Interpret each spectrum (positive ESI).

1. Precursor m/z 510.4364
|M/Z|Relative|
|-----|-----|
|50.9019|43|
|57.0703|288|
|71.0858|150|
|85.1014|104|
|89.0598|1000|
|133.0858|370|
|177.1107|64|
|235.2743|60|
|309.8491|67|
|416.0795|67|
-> [M+NH4]+ of C27H56O7; a weak lead is CCCCCCCCCCCCCCCOCCOCCOCCOCCOCCOCCO or something close to it. Class: Organooxygen compounds. Confidence 0.64. Retention time: 8.3 min.
Possible structures for C27H56O7 [M+NH4]+ (probability): CCCCCCCCCCCCCCCOCCOCCOCCOCCOCCOCCO, p=0.64; something else, p=0.36
Fragment ions: m/z 57.0703 C4H9+; m/z 71.0858 C5H11+; m/z 85.1014 C6H13+

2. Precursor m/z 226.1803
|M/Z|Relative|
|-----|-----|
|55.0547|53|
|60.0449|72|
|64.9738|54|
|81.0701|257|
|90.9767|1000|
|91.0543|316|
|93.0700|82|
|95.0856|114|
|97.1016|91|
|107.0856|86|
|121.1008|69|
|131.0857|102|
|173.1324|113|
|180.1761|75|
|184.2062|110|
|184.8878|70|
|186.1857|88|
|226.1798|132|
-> Tentative composition C13H24NO2+. Retention time: 8.2 min.

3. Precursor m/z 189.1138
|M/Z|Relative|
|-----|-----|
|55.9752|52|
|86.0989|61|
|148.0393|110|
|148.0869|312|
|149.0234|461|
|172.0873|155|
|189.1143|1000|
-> Composition C10H13N4+; not identified further. Retention time: 6.6 min.

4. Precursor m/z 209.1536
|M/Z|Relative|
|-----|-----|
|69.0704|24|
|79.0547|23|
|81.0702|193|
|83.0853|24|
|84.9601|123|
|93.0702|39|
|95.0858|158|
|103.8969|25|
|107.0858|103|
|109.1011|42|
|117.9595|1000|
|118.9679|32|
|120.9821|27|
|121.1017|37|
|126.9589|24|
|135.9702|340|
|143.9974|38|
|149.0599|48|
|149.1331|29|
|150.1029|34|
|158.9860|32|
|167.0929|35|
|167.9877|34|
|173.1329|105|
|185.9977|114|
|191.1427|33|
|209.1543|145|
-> Tentative composition C13H21O2+. Some main peaks are unassigned, so the spectrum may be mixed. Retention time: 8.2 min.

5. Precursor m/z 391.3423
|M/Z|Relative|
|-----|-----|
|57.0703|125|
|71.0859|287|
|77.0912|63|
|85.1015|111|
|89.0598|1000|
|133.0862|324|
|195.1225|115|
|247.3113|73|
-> [M+H]+ of C22H46O5; a weak lead is 2-[2-[2-(2-tetradecoxyethoxy)ethoxy]ethoxy]ethanol, CCCCCCCCCCCCCCOCCOCCOCCOCCO or something close to it. Class: Organooxygen compounds. Confidence 0.65. Retention time: 8.0 min.
Possible structures for C22H46O5 [M+H]+ (probability): 2-[2-[2-(2-tetradecoxyethoxy)ethoxy]ethoxy]ethanol, CCCCCCCCCCCCCCOCCOCCOCCOCCO, p=0.65; something else, p=0.35
Fragment ions: m/z 57.0703 C4H9+; m/z 71.0859 C5H11+; m/z 85.1015 C6H13+; m/z 195.1225 C8H19O5+ (C14H28 lost)

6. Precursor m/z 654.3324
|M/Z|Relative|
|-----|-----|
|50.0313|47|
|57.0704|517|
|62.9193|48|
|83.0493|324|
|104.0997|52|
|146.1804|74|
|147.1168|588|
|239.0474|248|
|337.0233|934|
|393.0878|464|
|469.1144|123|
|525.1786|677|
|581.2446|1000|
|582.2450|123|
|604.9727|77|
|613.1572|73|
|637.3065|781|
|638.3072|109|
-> [M+NH4]+ of C33H50O8P2; best candidate, uncertain: CC(C)(C)c1ccc(OP2(=O)OCC3(CO2)COP(=O)(Oc2ccc(C(C)(C)C)cc2C(C)(C)C)OC3)c(C(C)(C)C)c1. Confidence 0.64. Retention time: 8.1 min.
Possible structures for C33H50O8P2 [M+NH4]+ (probability): CC(C)(C)c1ccc(OP2(=O)OCC3(CO2)COP(=O)(Oc2ccc(C(C)(C)C)cc2C(C)(C)C)OC3)c(C(C)(C)C)c1, p=0.64; something else, p=0.36
Fragment ions: m/z 57.0704 C4H9+; m/z 83.0493 C5H7O+; m/z 147.1168 C11H15+; m/z 239.0474 C11H12O4P+; m/z 337.0233 C11H15O8P2+; m/z 393.0878 C15H23O8P2+; m/z 525.1786 C25H35O8P2+ (C8H19N lost); m/z 581.2446 C29H43O8P2+ (C4H11N lost); m/z 637.3065 C33H51O8P2+ (NH3 lost)

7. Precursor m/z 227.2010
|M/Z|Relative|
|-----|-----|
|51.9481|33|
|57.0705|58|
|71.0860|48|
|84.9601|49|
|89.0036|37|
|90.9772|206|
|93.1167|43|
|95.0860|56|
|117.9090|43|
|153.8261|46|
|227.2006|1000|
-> Composition C14H27O2+; not identified further. A better scan would help confirm this. Retention time: 6.8 min.

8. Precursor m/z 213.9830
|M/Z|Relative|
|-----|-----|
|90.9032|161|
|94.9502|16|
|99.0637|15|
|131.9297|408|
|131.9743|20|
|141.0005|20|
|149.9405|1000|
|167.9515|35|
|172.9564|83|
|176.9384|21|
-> Reads as inorganic or metal-containing ion. Confidence 0.80. Retention time: 7.0 min.

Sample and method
Source given for the study: C57BL/6N
Instrument: Q Exactive
Sample: method: C18 reverse phase, positive mode, Q Exactive; time: necropsy; extract: methanol-water (1:1); latitude and longitude as deposited: 42.06 N, 87.67 W
Study: ONR Primary - Stool
